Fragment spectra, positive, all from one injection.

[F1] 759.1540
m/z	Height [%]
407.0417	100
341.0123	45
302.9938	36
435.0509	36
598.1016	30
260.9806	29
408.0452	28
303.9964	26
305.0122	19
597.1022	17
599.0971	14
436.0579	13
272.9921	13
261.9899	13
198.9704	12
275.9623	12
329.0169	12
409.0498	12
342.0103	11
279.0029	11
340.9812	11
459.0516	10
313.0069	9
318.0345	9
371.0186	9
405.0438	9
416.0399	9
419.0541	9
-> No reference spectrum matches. No confident formula. Neutral losses: C6H10O5 to 597.1022, C12H20O10 to 435.0509. It comes off at 6.3 min.

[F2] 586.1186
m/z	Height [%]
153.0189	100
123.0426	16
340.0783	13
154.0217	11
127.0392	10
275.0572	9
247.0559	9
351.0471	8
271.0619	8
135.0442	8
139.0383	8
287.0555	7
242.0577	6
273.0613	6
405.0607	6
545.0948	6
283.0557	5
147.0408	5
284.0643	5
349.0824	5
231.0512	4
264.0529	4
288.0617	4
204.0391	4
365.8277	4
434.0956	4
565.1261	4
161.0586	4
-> Tentative composition C24H28NO14S+. This scan alone may not settle the call. Confidence 0.72. It comes off at 6.5 min.
Peak formulas, by exact mass: 127.0392 = C6H7O3+; 135.0442 = C8H7O2+; 139.0383 = C7H7O3+; 153.0189 = C7H5O4+; 231.0512 = C9H11O7+; 247.0559 = C17H11S+; 264.0529 = C9H14NO6S+; 271.0619 = C12H15O5S+; 273.0613 = C11H13O8+; 275.0572 = C11H15O6S+; 287.0555 = C15H11O6+; 340.0783 = C22H14NOS+; 545.0948 = C22H25O14S+ (C2H3N lost)

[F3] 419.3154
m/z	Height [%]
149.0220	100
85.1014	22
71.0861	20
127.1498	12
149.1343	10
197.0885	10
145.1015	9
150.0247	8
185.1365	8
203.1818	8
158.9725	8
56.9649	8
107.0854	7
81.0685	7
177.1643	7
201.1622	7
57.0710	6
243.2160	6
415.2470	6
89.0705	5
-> C26H43O4+; most likely C26H42O4 as [M+H]+. No structure assigned. Likely class: Benzene and substituted derivatives. This scan alone may not settle the call. Confidence 0.85. It comes off at 23.0 min.
Peak formulas, by exact mass: 71.0861 = C5H11+; 85.1014 = C6H13+; 107.0854 = C8H11+; 145.1015 = C11H13+; 149.0220 = C8H5O3+; 177.1643 = C13H21+; 201.1622 = C15H21+
Candidates for C26H42O4 [M+H]+, with the chance of each: Maxacalcitol, C=C1C(=CC=C2CCCC3(C)C2CCC3C(C)OCCC(C)(C)O)CC(O)CC1O, p=0.32; Diisononyl phthalate, CC(C)CCCCCCOC(=O)c1ccccc1C(=O)OCCCCCCC(C)C, p=0.05; Octyl decyl phthalate, CCCCCCCCCCOC(=O)c1ccccc1C(=O)OCCCCCCCC, p=0.05; not listed, p=0.58

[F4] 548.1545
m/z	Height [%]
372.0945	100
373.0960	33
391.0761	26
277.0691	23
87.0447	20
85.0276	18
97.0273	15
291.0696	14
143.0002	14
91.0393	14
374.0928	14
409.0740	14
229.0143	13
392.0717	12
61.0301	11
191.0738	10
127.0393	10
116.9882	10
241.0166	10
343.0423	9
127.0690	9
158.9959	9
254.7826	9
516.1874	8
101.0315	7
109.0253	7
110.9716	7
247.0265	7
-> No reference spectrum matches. No confident formula. Small ions: 127.0393 C6H7O3+, 91.0393 C3H7O3+, 87.0447 C4H7O2+, 85.0276 C4H5O2+. It comes off at 6.4 min.

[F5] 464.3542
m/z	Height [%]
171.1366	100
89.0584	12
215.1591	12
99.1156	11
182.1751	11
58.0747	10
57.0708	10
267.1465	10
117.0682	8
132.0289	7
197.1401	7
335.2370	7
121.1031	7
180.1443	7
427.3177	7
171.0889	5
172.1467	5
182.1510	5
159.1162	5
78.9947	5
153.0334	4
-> Tentatively Tetraethylene glycol di(2-ethylhexanoate), CCCCC(CC)C(=O)OCCOCCOCCOCCOC(=O)C(CC)CCCC (C24H46O7, [M+NH4]+). Confidence 0.52. It comes off at 24.3 min.
Peak formulas, by exact mass: 57.0708 = C4H9+; 99.1156 = C7H15+; 159.1162 = C12H15+; 171.1366 = C10H19O2+
Candidates for C24H46O7 [M+NH4]+, with the chance of each: Tetraethylene glycol di(2-ethylhexanoate), CCCCC(CC)C(=O)OCCOCCOCCOCCOC(=O)C(CC)CCCC, p=0.52; CCCCCCCC(=O)OCCOCCOCCOCCOC(=O)C(CC)CCCC, p=0.06; 2-[2-[2-(1-carboxynonoxy)ethoxy]ethoxy]decanoic acid, CCCCCCCCC(OCCOCCOC(CCCCCCCC)C(=O)O)C(=O)O, p=0.05; CC(C)CCCCC(=O)OCCOCCOCCOCCOC(=O)CCCCC(C)C, p=0.05; 2-[2-[2-(2-octanoyloxyethoxy)ethoxy]ethoxy]ethyl octanoate, CCCCCCCC(=O)OCCOCCOCCOCCOC(=O)CCCCCCC, p=0.04; not listed, p=0.28

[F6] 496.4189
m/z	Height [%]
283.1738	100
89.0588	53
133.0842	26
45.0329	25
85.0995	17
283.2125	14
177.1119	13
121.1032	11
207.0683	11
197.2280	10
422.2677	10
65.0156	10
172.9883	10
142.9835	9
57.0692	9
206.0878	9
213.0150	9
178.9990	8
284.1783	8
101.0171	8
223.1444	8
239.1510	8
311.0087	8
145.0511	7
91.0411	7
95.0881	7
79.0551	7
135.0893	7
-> C26H58NO7+; most likely C26H54O7 as [M+NH4]+. No structure assigned. Confidence 0.75. It comes off at 24.5 min.
Peak formulas, by exact mass: 45.0329 = C2H5O+; 57.0692 = C4H9+; 79.0551 = C6H7+; 283.1738 = C12H27O7+
Candidates for C26H54O7 [M+NH4]+, with the chance of each: 3,6,9,12,15,18-Hexaoxadotriacontan-1-ol, CCCCCCCCCCCCCCOCCOCCOCCOCCOCCOCCO, p=0.38; not listed, p=0.62

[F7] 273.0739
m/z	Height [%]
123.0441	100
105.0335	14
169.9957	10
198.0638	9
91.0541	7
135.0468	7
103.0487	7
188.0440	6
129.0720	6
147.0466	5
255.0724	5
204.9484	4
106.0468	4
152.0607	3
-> C15H13O5+; most likely C15H12O5 as [M+H]+. No structure assigned. This scan alone may not settle the call. Confidence 0.85. It comes off at 7.1 min.
Peak formulas, by exact mass: 91.0541 = C7H7+; 105.0335 = C7H5O+; 123.0441 = C7H7O2+

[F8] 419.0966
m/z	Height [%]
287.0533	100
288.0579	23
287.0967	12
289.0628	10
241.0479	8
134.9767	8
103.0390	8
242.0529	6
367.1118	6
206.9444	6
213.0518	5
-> The ion is C20H19O10+. Likely class: Flavonoids. This scan alone may not settle the call. Confidence 0.93. It comes off at 5.2 min.
Peak formulas, by exact mass: 103.0390 = C4H7O3+; 241.0479 = C14H9O4+; 287.0533 = C15H11O6+

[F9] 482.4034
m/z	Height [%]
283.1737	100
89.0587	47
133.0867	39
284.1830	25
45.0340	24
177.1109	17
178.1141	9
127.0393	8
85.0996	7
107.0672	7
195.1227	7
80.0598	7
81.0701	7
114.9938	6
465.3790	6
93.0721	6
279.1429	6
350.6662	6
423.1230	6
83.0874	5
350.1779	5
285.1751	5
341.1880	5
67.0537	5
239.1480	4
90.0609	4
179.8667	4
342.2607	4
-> C25H56NO7+; most likely C25H52O7 as [M+NH4]+. No structure assigned. Likely class: Organooxygen compounds. Confidence 0.81. It comes off at 23.2 min.
Peak formulas, by exact mass: 45.0340 = C2H5O+; 67.0537 = C5H7+; 81.0701 = C6H9+; 127.0393 = C6H7O3+; 195.1227 = C8H19O5+; 239.1480 = C10H23O6+; 283.1737 = C12H27O7+; 465.3790 = C25H53O7+ (NH3 lost)
Candidates for C25H52O7 [M+NH4]+, with the chance of each: CCCCCCCCCCCCCOCCOCCOCCOCCOCCOCCO, p=0.12; CCCCCCCCCCCC(C)OCCOCCOCCOCCOCCOCCO (in silico), p=0.07; not listed, p=0.81

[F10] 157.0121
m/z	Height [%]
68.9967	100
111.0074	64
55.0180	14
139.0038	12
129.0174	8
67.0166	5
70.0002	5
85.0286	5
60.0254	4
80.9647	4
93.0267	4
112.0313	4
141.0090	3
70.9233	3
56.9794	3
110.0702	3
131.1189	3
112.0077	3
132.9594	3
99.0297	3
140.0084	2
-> C6H5O5+; most likely C6H4O5 as [M+H]+. No structure assigned. This scan alone may not settle the call. Confidence 0.84. It comes off at 2.1 min.
Peak formulas, by exact mass: 55.0180 = C3H3O+; 68.9967 = C3HO2+ (C3H4O3 lost); 85.0286 = C4H5O2+ (C2O3 lost); 111.0074 = C5H3O3+ (CH2O2 lost); 129.0174 = C5H5O4+ (CO lost)
Candidates for C6H4O5 [M+H]+, with the chance of each: 4-hydroxy-6-oxopyran-2-carboxylic acid, O=C(O)c1cc(O)cc(=O)o1, p=0.19; 2-hydroxy-6-oxopyran-4-carboxylic acid, O=C(O)c1cc(O)oc(=O)c1, p=0.08; not listed, p=0.73

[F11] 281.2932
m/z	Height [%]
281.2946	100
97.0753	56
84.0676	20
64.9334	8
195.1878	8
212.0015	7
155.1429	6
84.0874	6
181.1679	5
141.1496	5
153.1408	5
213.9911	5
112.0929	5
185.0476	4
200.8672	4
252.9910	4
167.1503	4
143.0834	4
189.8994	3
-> C18H37N2+; most likely C18H36N2 as [M+H]+. No structure assigned. This scan alone may not settle the call. Confidence 0.92. It comes off at 16.0 min.
Peak formulas, by exact mass: 97.0753 = C5H9N2+; 281.2946 = precursor
Candidates for C18H36N2 [M+H]+, with the chance of each: 2-pentadecyl-4,5-dihydro-1H-imidazole, CCCCCCCCCCCCCCCC1=NCCN1, p=0.43; not listed, p=0.57

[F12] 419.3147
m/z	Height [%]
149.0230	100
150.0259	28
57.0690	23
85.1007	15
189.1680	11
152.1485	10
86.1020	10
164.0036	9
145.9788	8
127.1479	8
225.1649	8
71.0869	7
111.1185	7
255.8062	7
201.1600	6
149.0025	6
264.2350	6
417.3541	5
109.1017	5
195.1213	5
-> C26H43O4+; most likely C26H42O4 as [M+H]+. No structure assigned. Likely class: Benzene and substituted derivatives. This scan alone may not settle the call. Confidence 0.80. It comes off at 22.4 min.
Peak formulas, by exact mass: 57.0690 = C4H9+; 85.1007 = C6H13+; 109.1017 = C8H13+; 127.1479 = C9H19+; 149.0230 = C8H5O3+; 225.1649 = C17H21+
Candidates for C26H42O4 [M+H]+, with the chance of each: Diisononyl phthalate, CC(C)CCCCCCOC(=O)c1ccccc1C(=O)OCCCCCCC(C)C, p=0.26; CCCC(C)(C)CCCOC(=O)c1ccccc1C(=O)OCCCC(C)CC(C)C, p=0.05; Octyl decyl phthalate, CCCCCCCCCCOC(=O)c1ccccc1C(=O)OCCCCCCCC, p=0.04; not listed, p=0.65

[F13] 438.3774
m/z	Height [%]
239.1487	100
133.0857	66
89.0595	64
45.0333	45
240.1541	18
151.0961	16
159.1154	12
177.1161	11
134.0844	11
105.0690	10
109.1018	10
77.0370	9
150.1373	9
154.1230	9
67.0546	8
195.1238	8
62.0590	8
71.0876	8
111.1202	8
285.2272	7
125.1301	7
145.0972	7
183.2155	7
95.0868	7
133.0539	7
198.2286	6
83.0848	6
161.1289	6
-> Tentative composition C23H52NO6+. Confidence 0.58. It comes off at 23.1 min.
Peak formulas, by exact mass: 45.0333 = C2H5O+; 67.0546 = C5H7+; 83.0848 = C6H11+; 105.0690 = C8H9+; 109.1018 = C8H13+; 151.0961 = C6H15O4+; 154.1230 = C9H16NO+; 239.1487 = C10H23O6+
Candidates for C23H48O6 [M+NH4]+, with the chance of each: 2-[2-[2-[2-(2-tridecoxyethoxy)ethoxy]ethoxy]ethoxy]ethanol, CCCCCCCCCCCCCOCCOCCOCCOCCOCCO, p=0.38; not listed, p=0.62

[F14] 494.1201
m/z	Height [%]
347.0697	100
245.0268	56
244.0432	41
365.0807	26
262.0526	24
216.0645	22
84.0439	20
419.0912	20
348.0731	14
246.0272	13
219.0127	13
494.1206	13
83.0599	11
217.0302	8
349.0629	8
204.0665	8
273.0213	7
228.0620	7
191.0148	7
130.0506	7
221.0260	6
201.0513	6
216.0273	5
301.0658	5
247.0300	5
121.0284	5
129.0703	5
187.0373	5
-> C21H24N3O9S+; most likely C21H23N3O9S as [M+H]+. No structure assigned. Likely class: Carboxylic acids and derivatives. Confidence 0.80. It comes off at 6.9 min.
Peak formulas, by exact mass: 83.0599 = C4H7N2+; 84.0439 = C4H6NO+; 121.0284 = C7H5O2+; 129.0703 = C10H9+; 130.0506 = C5H8NO3+; 201.0513 = C7H9N2O5+; 204.0665 = C11H10NO3+; 219.0127 = C7H7O8+; 221.0260 = C11H9O3S+; 228.0620 = C8H10N3O5+; 245.0268 = C13H9O3S+; 262.0526 = C13H12NO3S+; 273.0213 = C14H9O4S+; 347.0697 = C16H15N2O5S+; 349.0629 = C19H13N2O3S+; 365.0807 = C16H17N2O6S+; 419.0912 = C19H19N2O7S+ (C2H5NO2 lost); 494.1206 = precursor
Candidates for C21H23N3O9S [M+H]+, with the chance of each: CC1=C(SCC(NC(=O)CCC(N)C(=O)O)C(=O)NCC(=O)O)C(=O)c2c(O)cccc2C1=O, p=0.50; not listed, p=0.50

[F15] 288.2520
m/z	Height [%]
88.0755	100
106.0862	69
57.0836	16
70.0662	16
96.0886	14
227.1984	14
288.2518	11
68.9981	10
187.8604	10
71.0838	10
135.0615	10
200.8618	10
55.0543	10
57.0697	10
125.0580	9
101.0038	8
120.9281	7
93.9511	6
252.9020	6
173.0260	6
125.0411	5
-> Tentatively Lauryl diethanolamide, CCCCCCCCCCCC(=O)N(CCO)CCO or a related isomer (C16H33NO3, [M+H]+). Confidence 0.60. It comes off at 12.9 min.
Peak formulas, by exact mass: 55.0543 = C4H7+; 57.0697 = C4H9+; 68.9981 = C3HO2+; 88.0755 = C4H10NO+; 106.0862 = C4H12NO2+; 288.2518 = precursor
Candidates for C16H33NO3 [M+H]+, with the chance of each: Lauryl diethanolamide, CCCCCCCCCCCC(=O)N(CCO)CCO, p=0.39; 2-(2-hydroxyethylamino)ethyl dodecanoate, CCCCCCCCCCCC(=O)OCCNCCO, p=0.03; not listed, p=0.58

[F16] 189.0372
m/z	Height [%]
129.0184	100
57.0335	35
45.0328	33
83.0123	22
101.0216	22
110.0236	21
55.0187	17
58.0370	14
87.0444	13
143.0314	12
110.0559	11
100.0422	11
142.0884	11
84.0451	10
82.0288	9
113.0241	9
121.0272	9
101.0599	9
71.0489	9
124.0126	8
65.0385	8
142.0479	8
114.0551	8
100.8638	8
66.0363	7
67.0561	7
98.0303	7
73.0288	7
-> Tentative composition C7H9O6+. This scan alone may not settle the call. Confidence 0.89. It comes off at 2.2 min.
Peak formulas, by exact mass: 45.0328 = C2H5O+; 55.0187 = C3H3O+; 57.0335 = C3H5O+; 65.0385 = C5H5+; 71.0489 = C4H7O+; 73.0288 = C3H5O2+; 83.0123 = C4H3O2+; 87.0444 = C4H7O2+; 101.0599 = C5H9O2+ (C2O4 lost); 113.0241 = C5H5O3+ (C2H4O3 lost); 129.0184 = C5H5O4+ (C2H4O2 lost)

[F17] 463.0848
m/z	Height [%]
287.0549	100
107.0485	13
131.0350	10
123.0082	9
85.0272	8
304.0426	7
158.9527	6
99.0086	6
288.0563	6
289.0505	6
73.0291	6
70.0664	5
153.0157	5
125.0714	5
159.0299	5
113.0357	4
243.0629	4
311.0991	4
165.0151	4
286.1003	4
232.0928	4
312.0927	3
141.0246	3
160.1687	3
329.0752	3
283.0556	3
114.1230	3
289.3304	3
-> C21H19O12+; most likely C21H18O12 as [M+H]+. No structure assigned. Likely class: Flavonoids. Confidence 0.82. It comes off at 7.8 min.
Peak formulas, by exact mass: 73.0291 = C3H5O2+; 85.0272 = C4H5O2+; 107.0485 = C7H7O+; 287.0549 = C15H11O6+
Candidates for C21H18O12 [M+H]+, with the chance of each: Scutellarein-7-glucuronide, O=C(O)C1OC(Oc2cc3oc(-c4ccc(O)cc4)cc(=O)c3c(O)c2O)C(O)C(O)C1O, p=0.35; Kaempferol 3-glucuronide, O=C(O)C1OC(Oc2c(-c3ccc(O)cc3)oc3cc(O)cc(O)c3c2=O)C(O)C(O)C1O, p=0.03; not listed, p=0.62

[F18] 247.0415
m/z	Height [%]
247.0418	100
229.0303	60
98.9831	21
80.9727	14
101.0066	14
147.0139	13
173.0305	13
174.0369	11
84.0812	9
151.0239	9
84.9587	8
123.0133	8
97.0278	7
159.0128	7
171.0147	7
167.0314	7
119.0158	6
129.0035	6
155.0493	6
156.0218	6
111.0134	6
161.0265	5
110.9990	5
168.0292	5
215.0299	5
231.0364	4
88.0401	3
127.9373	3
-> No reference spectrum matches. No confident formula. It comes off at 1.3 min.

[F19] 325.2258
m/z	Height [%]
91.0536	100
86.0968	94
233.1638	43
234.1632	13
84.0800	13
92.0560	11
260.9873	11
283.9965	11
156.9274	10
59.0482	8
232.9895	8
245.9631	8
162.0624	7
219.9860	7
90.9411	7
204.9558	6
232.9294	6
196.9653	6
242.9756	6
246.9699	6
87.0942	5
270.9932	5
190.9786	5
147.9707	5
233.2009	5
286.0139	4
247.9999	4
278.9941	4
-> The ion is C21H29N2O+. This scan alone may not settle the call. Confidence 0.98. It comes off at 9.1 min.
Peak formulas, by exact mass: 59.0482 = C3H7O+; 84.0800 = C5H10N+; 86.0968 = C5H12N+; 91.0536 = C7H7+; 233.1638 = C14H21N2O+ (C7H8 lost); 233.2009 = C15H25N2+ (C6H4O lost)

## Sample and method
Organism or sample type: Nepenthes x ventrata
Acquired on: Bruker Daltonics maXis series
This injection: method: concentrated injection, positive mode; treatment: untreated (no prey); material: pitcher tissue; extract: polar (methanol buffer); time: 72 h
Study: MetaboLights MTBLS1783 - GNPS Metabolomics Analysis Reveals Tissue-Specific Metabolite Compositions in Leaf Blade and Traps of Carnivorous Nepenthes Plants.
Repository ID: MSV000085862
